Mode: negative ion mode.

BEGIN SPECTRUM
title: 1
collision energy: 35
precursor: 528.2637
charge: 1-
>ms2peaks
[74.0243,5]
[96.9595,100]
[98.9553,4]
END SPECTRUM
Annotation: Tentatively CC(CCC(=O)NCC(=O)O)C1CCC2C3C(O)CC4CC(OS(=O)(=O)O)CCC4(C)C3CCC12C or a related isomer (C26H43NO8S, [M-H]-). Likely class: Steroids and steroid derivatives. Confidence 0.51. It comes off at 8.3 min.
Chance of each structure for C26H43NO8S [M-H]-: CC(CCC(=O)NCC(=O)O)C1CCC2C3C(O)CC4CC(OS(=O)(=O)O)CCC4(C)C3CCC12C (0.36); glycochenodeoxycholic acid 7-sulfate, CC(CCC(=O)NCC(=O)O)C1CCC2C3C(OS(=O)(=O)O)CC4CC(O)CCC4(C)C3CCC12C (0.05); glycodeoxycholic acid 3-sulfate, CC(CCC(=O)NCC(=O)O)C1CCC2C3CCC4CC(OS(=O)(=O)O)CCC4(C)C3CC(O)C12C (0.04); none of these (0.55)

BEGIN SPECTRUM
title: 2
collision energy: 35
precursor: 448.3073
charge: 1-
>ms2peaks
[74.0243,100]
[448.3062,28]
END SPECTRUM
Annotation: Tentatively glycodeoxycholic acid, CC(CCC(=O)NCC(=O)O)C1CCC2C3CCC4CC(O)CCC4(C)C3CC(O)C12C or a related isomer (C26H43NO5, [M-H]-). Confidence 0.52. It comes off at 8.3 min.
Chance of each structure for C26H43NO5 [M-H]-: glycodeoxycholic acid, CC(CCC(=O)NCC(=O)O)C1CCC2C3CCC4CC(O)CCC4(C)C3CC(O)C12C (0.48); Glycohyodeoxycholic acid, CC(CCC(=O)NCC(=O)O)C1CCC2C3CC(O)C4CC(O)CCC4(C)C3CCC12C (0.12); Glycoursodeoxycholic acid, CC(CCC(=O)NCC(=O)O)C1CCC2C3C(O)CC4CC(O)CCC4(C)C3CCC12C (0.06); none of these (0.34)

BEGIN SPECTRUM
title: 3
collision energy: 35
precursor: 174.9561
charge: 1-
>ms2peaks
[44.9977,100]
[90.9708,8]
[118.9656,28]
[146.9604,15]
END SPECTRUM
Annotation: Reads as inorganic or metal-containing ion. Confidence 0.80. It comes off at 8.3 min.

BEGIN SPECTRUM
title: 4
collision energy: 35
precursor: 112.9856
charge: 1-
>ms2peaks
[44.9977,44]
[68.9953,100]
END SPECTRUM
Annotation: [M-H]- of C2HF3O2, probably Trifluoroacetic acid, O=C(O)C(F)(F)F. Confidence 0.81. It comes off at 8.3 min.
Chance of each structure for C2HF3O2 [M-H]-: Trifluoroacetic acid, O=C(O)C(F)(F)F (0.81); none of these (0.19)

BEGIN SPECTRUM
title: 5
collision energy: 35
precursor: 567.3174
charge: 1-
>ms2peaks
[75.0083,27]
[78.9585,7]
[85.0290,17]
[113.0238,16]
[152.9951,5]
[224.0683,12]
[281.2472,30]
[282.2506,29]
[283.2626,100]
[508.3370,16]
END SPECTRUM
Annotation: Tentatively CC(CCC(=O)O)C1CCC2C3C(O)CC4CC(OC5OC(C(=O)O)C(O)C(O)C5O)CCC4(C)C3CCC12C or a related isomer (C30H48O10, [M-H]-). Confidence 0.67. It comes off at 8.3 min.
Chance of each structure for C30H48O10 [M-H]-: chenodeoxycholoyl-24-O-(beta-glucuronate), CC(CCC(=O)OC1OC(C(=O)O)C(O)C(O)C1O)C1CCC2C3C(O)CC4CC(O)CCC4(C)C3CCC12C (0.05); CC(CCC(=O)O)C1CCC2C3C(O)CC4CC(OC5OC(C(=O)O)C(O)C(O)C5O)CCC4(C)C3CCC12C (0.03); hyodeoxycholate 6-O-(beta-glucuronate), CC(CCC(=O)O)C1CCC2C3CC(OC4OC(C(=O)O)C(O)C(O)C4O)C4CC(O)CCC4(C)C3CCC12C (0.03); none of these (0.89)

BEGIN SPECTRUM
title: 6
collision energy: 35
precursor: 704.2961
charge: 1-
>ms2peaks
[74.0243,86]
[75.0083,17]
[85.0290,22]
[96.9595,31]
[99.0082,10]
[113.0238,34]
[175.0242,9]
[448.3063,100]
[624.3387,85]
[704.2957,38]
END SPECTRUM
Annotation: Likely formula C32H51NO14S ([M-H]-, ion C32H50NO14S-). Likely class: Steroids and steroid derivatives. Confidence 0.99. It comes off at 8.3 min.
Chance of each structure for C32H51NO14S [M-H]-: CC(CCC(=O)NCC(=O)O)C1CCC2C3C(O)CC4CC(OC5OC(C(=O)O)C(O)C(OS(=O)(=O)O)C5O)CCC4(C)C3CCC12C (in silico) (0.11); none of these (0.89)

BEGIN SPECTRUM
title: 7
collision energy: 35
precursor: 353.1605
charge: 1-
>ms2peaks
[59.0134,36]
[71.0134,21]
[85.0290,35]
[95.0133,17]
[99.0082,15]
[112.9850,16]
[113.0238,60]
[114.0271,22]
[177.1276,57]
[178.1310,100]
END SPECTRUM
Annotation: The ion is C18H25O7-. Confidence 0.99. It comes off at 8.3 min.

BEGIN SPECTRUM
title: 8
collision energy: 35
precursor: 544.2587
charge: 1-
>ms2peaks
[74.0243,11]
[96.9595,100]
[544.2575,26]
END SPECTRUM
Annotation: Fragment formulas: 96.9595 HO4S-, 74.0243 C2H4NO2-. Tentative composition C26H42NO9S-. Confidence 0.81. It comes off at 8.2 min.
Chance of each structure for C26H43NO9S [M-H]-: CC(CCC(=O)NCC(=O)O)C1CCC2C3C(OS(=O)(=O)O)CC4CC(O)CCC4(C)C3CC(O)C12C (0.08); Cholane glycine derivative, CC(CCC(=O)NCC(=O)O)C1CCC2C3C(O)CC4CC(O)CCC4(C)C3CC(OS(=O)(=O)O)C12C (0.05); CC(CCC(=O)ONCC(=O)O)C1CCC2C3C(OS(=O)(=O)O)CC4CCCCC4(C)C3CC(O)C12C (0.04); none of these (0.83)

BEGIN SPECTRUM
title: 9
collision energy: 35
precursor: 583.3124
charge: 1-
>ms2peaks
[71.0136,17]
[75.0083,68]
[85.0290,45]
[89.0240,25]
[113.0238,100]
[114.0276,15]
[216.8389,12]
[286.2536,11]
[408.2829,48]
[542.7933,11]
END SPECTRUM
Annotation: Tentative composition C30H47O11-. This ion alone may not settle the call. Confidence 0.87. It comes off at 8.2 min.

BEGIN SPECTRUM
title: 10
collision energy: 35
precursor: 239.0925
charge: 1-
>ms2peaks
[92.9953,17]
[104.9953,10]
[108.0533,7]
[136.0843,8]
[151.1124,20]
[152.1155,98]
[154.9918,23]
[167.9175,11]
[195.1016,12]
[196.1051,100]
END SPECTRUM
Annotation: Peaks explained: 195.1016 C11H15O3-, 151.1124 C10H15O-. Likely formula C12H16O5 ([M-H]-, ion C12H15O5-). Much of the strong signal is not assigned to this ion. It comes off at 8.4 min.

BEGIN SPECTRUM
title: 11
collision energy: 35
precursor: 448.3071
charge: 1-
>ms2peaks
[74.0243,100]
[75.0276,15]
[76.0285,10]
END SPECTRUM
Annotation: [M-H]- of C26H43NO5; probably Glycoursodeoxycholic acid, CC(CCC(=O)NCC(=O)O)C1CCC2C3C(O)CC4CC(O)CCC4(C)C3CCC12C or a near isomer. Confidence 0.79. It comes off at 8.3 min.
Chance of each structure for C26H43NO5 [M-H]-: glycodeoxycholic acid, CC(CCC(=O)NCC(=O)O)C1CCC2C3CCC4CC(O)CCC4(C)C3CC(O)C12C (0.30); Glycoursodeoxycholic acid, CC(CCC(=O)NCC(=O)O)C1CCC2C3C(O)CC4CC(O)CCC4(C)C3CCC12C (0.09); Glycohyodeoxycholic acid, CC(CCC(=O)NCC(=O)O)C1CCC2C3CC(O)C4CC(O)CCC4(C)C3CCC12C (0.06); none of these (0.55)

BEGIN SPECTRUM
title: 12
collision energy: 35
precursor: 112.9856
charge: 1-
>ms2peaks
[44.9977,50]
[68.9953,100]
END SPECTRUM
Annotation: [M-H]- of C2HF3O2, probably Trifluoroacetic acid, O=C(O)C(F)(F)F. Confidence 0.81. It comes off at 8.2 min.
Chance of each structure for C2HF3O2 [M-H]-: Trifluoroacetic acid, O=C(O)C(F)(F)F (0.81); none of these (0.19)

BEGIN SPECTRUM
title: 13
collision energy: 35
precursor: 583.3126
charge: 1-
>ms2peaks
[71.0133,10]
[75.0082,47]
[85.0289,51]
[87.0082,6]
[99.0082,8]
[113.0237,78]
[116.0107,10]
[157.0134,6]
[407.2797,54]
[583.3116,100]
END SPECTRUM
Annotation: Tentatively CC(CCC(=O)O)C1CCC2C3C(OC4OC(C(=O)O)C(O)C(O)C4O)C(O)C4CC(O)CCC4(C)C3CCC12C or a related isomer (C30H48O11, [M-H]-). Confidence 0.51. It comes off at 8.2 min.
Chance of each structure for C30H48O11 [M-H]-: CC(CCC(=O)O)C1CCC2C3C(OC4OC(C(=O)O)C(O)C(O)C4O)C(O)C4CC(O)CCC4(C)C3CCC12C (0.14); Cholic acid glucuronide, CC(CCC(=O)O)C1CCC2C3C(O)CC4CC(OC5OC(C(=O)O)C(O)C(O)C5O)CCC4(C)C3CC(O)C12C (0.05); hyocholate 6-O-(beta-glucuronate), CC(CCC(=O)O)C1CCC2C3C(O)C(OC4OC(C(=O)O)C(O)C(O)C4O)C4CC(O)CCC4(C)C3CCC12C (0.04); hyocholoyl-24-O-(beta-glucuronate), CC(CCC(=O)OC1OC(C(=O)O)C(O)C(O)C1O)C1CCC2C3C(O)C(O)C4CC(O)CCC4(C)C3CCC12C (0.04); none of these (0.73)

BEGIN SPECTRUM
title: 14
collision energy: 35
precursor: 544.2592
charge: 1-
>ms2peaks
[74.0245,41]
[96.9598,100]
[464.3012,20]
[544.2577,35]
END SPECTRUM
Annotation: Fragment formulas: 96.9598 HO4S-, 74.0245 C2H4NO2-. Tentatively CC(CCC(=O)NCC(=O)O)C1CCC2C3C(O)CC4CC(OS(=O)(=O)O)CCC4(C)C3CC(O)C12C or a related isomer (C26H43NO9S, [M-H]-). Confidence 0.51. It comes off at 8.3 min.
Chance of each structure for C26H43NO9S [M-H]-: CC(CCC(=O)NCC(=O)O)C1CCC2C3C(O)CC4CC(OS(=O)(=O)O)CCC4(C)C3CC(O)C12C (0.05); CC(CCC(=O)NCC(=O)O)C1CCC2C3C(OS(=O)(=O)O)CC4CC(O)CCC4(C)C3CC(O)C12C (0.04); Cholane glycine derivative, CC(CCC(=O)NCC(=O)O)C1CCC2C3C(O)CC4CC(O)CCC4(C)C3CC(OS(=O)(=O)O)C12C (0.03); none of these (0.88)

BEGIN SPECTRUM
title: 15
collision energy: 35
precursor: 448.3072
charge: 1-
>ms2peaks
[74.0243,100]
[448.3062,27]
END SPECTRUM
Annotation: [M-H]- of C26H43NO5; probably Glycoursodeoxycholic acid, CC(CCC(=O)NCC(=O)O)C1CCC2C3C(O)CC4CC(O)CCC4(C)C3CCC12C or a near isomer. Confidence 0.84. It comes off at 8.4 min.
Chance of each structure for C26H43NO5 [M-H]-: glycodeoxycholic acid, CC(CCC(=O)NCC(=O)O)C1CCC2C3CCC4CC(O)CCC4(C)C3CC(O)C12C (0.30); Glycoursodeoxycholic acid, CC(CCC(=O)NCC(=O)O)C1CCC2C3C(O)CC4CC(O)CCC4(C)C3CCC12C (0.17); Glycohyodeoxycholic acid, CC(CCC(=O)NCC(=O)O)C1CCC2C3CC(O)C4CC(O)CCC4(C)C3CCC12C (0.15); none of these (0.38)

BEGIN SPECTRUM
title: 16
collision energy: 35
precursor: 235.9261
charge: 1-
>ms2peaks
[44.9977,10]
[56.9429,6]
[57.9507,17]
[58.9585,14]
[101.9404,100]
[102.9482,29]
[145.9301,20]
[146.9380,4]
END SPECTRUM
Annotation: Reads as inorganic or metal-containing ion. Confidence 0.80. It comes off at 8.3 min.

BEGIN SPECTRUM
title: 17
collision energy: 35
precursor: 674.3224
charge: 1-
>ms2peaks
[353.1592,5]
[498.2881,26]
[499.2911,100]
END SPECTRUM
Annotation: Likely formula C32H53NO12S ([M-H]-, ion C32H52NO12S-). This scan alone may not settle the call. Confidence 0.76. It comes off at 8.2 min.
Chance of each structure for C32H53NO12S [M-H]-: CC(CCC(=O)NCCS(=O)(=O)O)C1CCC2C3CCC4CC(OC5OC(C(=O)O)C(O)C(O)C5O)CCC4(C)C3CC(O)C12C (0.29); CC(CCC(=O)NCCS(=O)(=O)O)C1CCC2C3C(O)CC4CC(OC5OC(C(=O)O)C(O)C(O)C5O)CCC4(C)C3CCC12C (in silico) (0.03); none of these (0.68)

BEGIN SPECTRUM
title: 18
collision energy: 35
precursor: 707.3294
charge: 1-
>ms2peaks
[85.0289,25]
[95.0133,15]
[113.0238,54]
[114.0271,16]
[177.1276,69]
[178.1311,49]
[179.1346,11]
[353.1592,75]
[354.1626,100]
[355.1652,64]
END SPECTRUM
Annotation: The ion is C36H51O14-. Confidence 0.97. It comes off at 8.2 min.

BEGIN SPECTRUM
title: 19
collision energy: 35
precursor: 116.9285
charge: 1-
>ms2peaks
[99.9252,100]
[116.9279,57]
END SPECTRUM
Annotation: Reads as inorganic or metal-containing ion. This scan alone may not settle the call. Confidence 0.78. It comes off at 8.3 min.

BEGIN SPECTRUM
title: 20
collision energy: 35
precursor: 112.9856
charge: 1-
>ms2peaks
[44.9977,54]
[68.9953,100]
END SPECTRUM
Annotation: [M-H]- of C2HF3O2, probably Trifluoroacetic acid, O=C(O)C(F)(F)F. Confidence 0.81. It comes off at 8.3 min.
Chance of each structure for C2HF3O2 [M-H]-: Trifluoroacetic acid, O=C(O)C(F)(F)F (0.81); none of these (0.19)

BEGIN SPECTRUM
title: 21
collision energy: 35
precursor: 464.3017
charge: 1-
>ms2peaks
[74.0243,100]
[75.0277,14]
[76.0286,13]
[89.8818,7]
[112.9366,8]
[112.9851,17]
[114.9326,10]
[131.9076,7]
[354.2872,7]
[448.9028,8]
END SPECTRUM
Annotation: [M-H]- of C26H43NO6; probably glycocholic acid, CC(CCC(=O)NCC(=O)O)C1CCC2C3C(O)CC4CC(O)CCC4(C)C3CC(O)C12C or a near isomer. Likely class: Steroids and steroid derivatives. This scan alone may not settle the call. Confidence 0.88. It comes off at 8.3 min.
Chance of each structure for C26H43NO6 [M-H]-: glycocholic acid, CC(CCC(=O)NCC(=O)O)C1CCC2C3C(O)CC4CC(O)CCC4(C)C3CC(O)C12C (0.47); glycohyocholic acid, CC(CCC(=O)NCC(=O)O)C1CCC2C3C(O)C(O)C4CC(O)CCC4(C)C3CCC12C (0.08); CC(CCC(=O)NCC(=O)O)C1CCC2C3CC(O)C4CC(O)CCC4(C)C3CC(O)C12C (0.05); CC(CCC(=O)NCC(=O)O)C1CCC2C3(O)CCC4CC(O)CCC4(C)C3CC(O)C12C (0.05); none of these (0.35)

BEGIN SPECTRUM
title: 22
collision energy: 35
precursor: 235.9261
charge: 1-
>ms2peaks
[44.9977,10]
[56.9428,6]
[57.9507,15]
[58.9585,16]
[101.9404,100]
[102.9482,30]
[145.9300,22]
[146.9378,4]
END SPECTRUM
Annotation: Reads as inorganic or metal-containing ion. Confidence 0.80. It comes off at 8.2 min.

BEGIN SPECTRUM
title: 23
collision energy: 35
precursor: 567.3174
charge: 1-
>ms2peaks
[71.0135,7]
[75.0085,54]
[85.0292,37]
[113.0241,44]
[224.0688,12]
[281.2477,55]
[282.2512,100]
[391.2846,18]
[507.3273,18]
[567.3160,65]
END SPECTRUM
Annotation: Fragment formulas: 281.2477 C18H33O2-, 113.0241 C5H5O3-, 85.0292 C4H5O2-, 75.0085 C2H3O3-. Likely formula C30H48O10 ([M-H]-, ion C30H47O10-). Confidence 0.93. It comes off at 8.2 min.
Chance of each structure for C30H48O10 [M-H]-: CC(CCC(=O)O)C1CCC2C3C(O)CC4CC(OC5OC(C(=O)O)C(O)C(O)C5O)CCC4(C)C3CCC12C (0.10); hyodeoxycholate 6-O-(beta-glucuronate), CC(CCC(=O)O)C1CCC2C3CC(OC4OC(C(=O)O)C(O)C(O)C4O)C4CC(O)CCC4(C)C3CCC12C (0.07); deoxycholic acid 3-glucuronide, CC(CCC(=O)O)C1CCC2C3CCC4CC(OC5OC(C(=O)O)C(O)C(O)C5O)CCC4(C)C3CC(O)C12C (0.03); none of these (0.80)

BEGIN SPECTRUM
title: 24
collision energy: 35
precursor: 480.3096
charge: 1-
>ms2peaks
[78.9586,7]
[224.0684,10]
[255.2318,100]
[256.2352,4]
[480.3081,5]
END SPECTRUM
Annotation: Peaks explained: 255.2318 C16H31O2-, 224.0684 C7H15NO5P-, 78.9586 O3P-. Likely formula C23H48NO7P ([M-H]-, ion C23H47NO7P-). Confidence 0.99. It comes off at 8.4 min.
Chance of each structure for C23H48NO7P [M-H]-: CCCCCCCCCCCCCCCC(=O)OCC(O)COP(=O)(O)OCCN(C)C (0.30); none of these (0.70)

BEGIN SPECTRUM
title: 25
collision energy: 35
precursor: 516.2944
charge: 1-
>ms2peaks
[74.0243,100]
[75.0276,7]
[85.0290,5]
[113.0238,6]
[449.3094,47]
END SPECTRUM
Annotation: [M-H+HCOONa]- of C26H43NO5; probably Glycoursodeoxycholic acid, CC(CCC(=O)NCC(=O)O)C1CCC2C3C(O)CC4CC(O)CCC4(C)C3CCC12C or a near isomer. Likely class: Steroids and steroid derivatives. This ion alone may not settle the call. Confidence 0.73. It comes off at 8.3 min.

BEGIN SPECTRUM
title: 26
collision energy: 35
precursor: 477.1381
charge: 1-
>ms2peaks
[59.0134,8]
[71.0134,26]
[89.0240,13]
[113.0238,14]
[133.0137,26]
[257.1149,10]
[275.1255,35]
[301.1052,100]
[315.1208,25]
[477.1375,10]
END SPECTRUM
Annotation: The ion is C21H26NaO11-. This ion alone may not settle the call. It comes off at 8.2 min.

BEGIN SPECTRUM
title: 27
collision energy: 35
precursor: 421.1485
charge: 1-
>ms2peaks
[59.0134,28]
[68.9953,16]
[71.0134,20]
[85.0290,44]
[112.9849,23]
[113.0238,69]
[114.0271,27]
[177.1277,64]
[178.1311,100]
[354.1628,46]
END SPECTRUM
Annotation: Likely formula C18H26O7 ([M-H+HCOONa]-, ion C19H26NaO9-). This ion alone may not settle the call. Confidence 0.92. It comes off at 8.3 min.

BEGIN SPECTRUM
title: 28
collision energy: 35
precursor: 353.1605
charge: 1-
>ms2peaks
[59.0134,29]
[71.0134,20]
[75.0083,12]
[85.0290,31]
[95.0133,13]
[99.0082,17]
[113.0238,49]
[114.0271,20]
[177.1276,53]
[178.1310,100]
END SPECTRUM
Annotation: Fragment formulas: 177.1276 C12H17O-, 113.0238 C5H5O3-. Likely formula C18H26O7 ([M-H]-, ion C18H25O7-). Confidence 0.94. It comes off at 8.2 min.
Chance of each structure for C18H26O7 [M-H]-: Propofol .beta.-Glucuronide, CC(C)c1cccc(C(C)C)c1OC1OC(C(=O)O)C(O)C(O)C1O (0.50); CCCCCCc1ccc(OC2OC(C(=O)O)C(O)C(O)C2O)cc1 (in silico) (0.03); none of these (0.47)

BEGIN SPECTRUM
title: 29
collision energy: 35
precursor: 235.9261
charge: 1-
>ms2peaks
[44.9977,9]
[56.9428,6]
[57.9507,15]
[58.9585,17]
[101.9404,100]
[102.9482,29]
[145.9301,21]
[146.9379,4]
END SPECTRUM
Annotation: Reads as inorganic or metal-containing ion. Confidence 0.80. It comes off at 8.3 min.

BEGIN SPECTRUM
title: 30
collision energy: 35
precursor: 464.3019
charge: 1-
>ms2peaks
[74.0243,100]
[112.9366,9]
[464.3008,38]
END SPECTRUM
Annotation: [M-H]- of C26H43NO6; best candidate, uncertain: glycocholic acid, CC(CCC(=O)NCC(=O)O)C1CCC2C3C(O)CC4CC(O)CCC4(C)C3CC(O)C12C. Confidence 0.52. It comes off at 8.3 min.
Chance of each structure for C26H43NO6 [M-H]-: glycocholic acid, CC(CCC(=O)NCC(=O)O)C1CCC2C3C(O)CC4CC(O)CCC4(C)C3CC(O)C12C (0.52); glycohyocholic acid, CC(CCC(=O)NCC(=O)O)C1CCC2C3C(O)C(O)C4CC(O)CCC4(C)C3CCC12C (0.08); CC(CCC(=O)NCC(=O)O)C1CCC2C3CC(O)C4CC(O)CCC4(C)C3CC(O)C12C (0.05); CC(CCC(=O)NCC(=O)O)C1CCC2C3(O)CCC4CC(O)CCC4(C)C3CC(O)C12C (0.05); none of these (0.30)

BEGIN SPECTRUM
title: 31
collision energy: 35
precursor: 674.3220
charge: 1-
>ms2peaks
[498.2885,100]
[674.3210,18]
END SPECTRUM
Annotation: Tentatively CC(CCC(=O)NCCS(=O)(=O)O)C1CCC2C3CCC4CC(OC5OC(C(=O)O)C(O)C(O)C5O)CCC4(C)C3CC(O)C12C or a related isomer (C32H53NO12S, [M-H]-). Confidence 0.51. It comes off at 8.3 min.
Chance of each structure for C32H53NO12S [M-H]-: CC(CCC(=O)NCCS(=O)(=O)O)C1CCC2C3CCC4CC(OC5OC(C(=O)O)C(O)C(O)C5O)CCC4(C)C3CC(O)C12C (0.40); CC(CCC(=O)NCCS(=O)(=O)O)C1CCC2C3C(O)CC4CC(OC5OC(C(=O)O)C(O)C(O)C5O)CCC4(C)C3CCC12C (in silico) (0.04); none of these (0.56)

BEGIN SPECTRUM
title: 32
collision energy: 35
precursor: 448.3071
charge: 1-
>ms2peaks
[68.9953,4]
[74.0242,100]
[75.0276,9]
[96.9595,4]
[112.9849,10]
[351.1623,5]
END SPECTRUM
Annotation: [M-H]- of C26H43NO5; probably Glycoursodeoxycholic acid, CC(CCC(=O)NCC(=O)O)C1CCC2C3C(O)CC4CC(O)CCC4(C)C3CCC12C or a near isomer. Confidence 0.77. It comes off at 8.4 min.
Chance of each structure for C26H43NO5 [M-H]-: glycodeoxycholic acid, CC(CCC(=O)NCC(=O)O)C1CCC2C3CCC4CC(O)CCC4(C)C3CC(O)C12C (0.30); Glycoursodeoxycholic acid, CC(CCC(=O)NCC(=O)O)C1CCC2C3C(O)CC4CC(O)CCC4(C)C3CCC12C (0.09); Glycohyodeoxycholic acid, CC(CCC(=O)NCC(=O)O)C1CCC2C3CC(O)C4CC(O)CCC4(C)C3CCC12C (0.06); none of these (0.55)

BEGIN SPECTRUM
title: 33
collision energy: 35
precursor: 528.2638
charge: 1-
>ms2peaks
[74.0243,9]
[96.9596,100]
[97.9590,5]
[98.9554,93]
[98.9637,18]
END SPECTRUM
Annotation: Fragment formulas: 96.9596 HO4S-, 74.0243 C2H4NO2-. Tentatively CC(CCC(=O)NCC(=O)O)C1CCC2C3C(O)CC4CC(OS(=O)(=O)O)CCC4(C)C3CCC12C or a related isomer (C26H43NO8S, [M-H]-). Much of the strong signal is not assigned to this ion. It comes off at 8.3 min.

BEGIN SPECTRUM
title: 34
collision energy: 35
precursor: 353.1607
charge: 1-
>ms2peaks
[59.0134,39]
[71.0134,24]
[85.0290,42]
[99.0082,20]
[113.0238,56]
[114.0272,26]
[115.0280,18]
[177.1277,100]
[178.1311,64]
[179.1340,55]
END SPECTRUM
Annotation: Fragments: 177.1277 C12H17O-, 113.0238 C5H5O3-, 85.0290 C4H5O2-, 59.0134 C2H3O2-. Tentatively Propofol .beta.-Glucuronide, CC(C)c1cccc(C(C)C)c1OC1OC(C(=O)O)C(O)C(O)C1O or a related isomer (C18H26O7, [M-H]-). Confidence 0.51. It comes off at 8.2 min.
Chance of each structure for C18H26O7 [M-H]-: Propofol .beta.-Glucuronide, CC(C)c1cccc(C(C)C)c1OC1OC(C(=O)O)C(O)C(O)C1O (0.31); none of these (0.69)

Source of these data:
Species: Homo sapiens
Instrument: Thermo Orbitrap Fusion Lumos Tribrid
Treatment: CD19 CAR T cell therapy
Method: reversed-phase negative
Clinical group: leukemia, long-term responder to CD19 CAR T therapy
Material: bone marrow serum
Time: day 28 after CAR T infusion
This injection: outcome: Long-term responders
Study: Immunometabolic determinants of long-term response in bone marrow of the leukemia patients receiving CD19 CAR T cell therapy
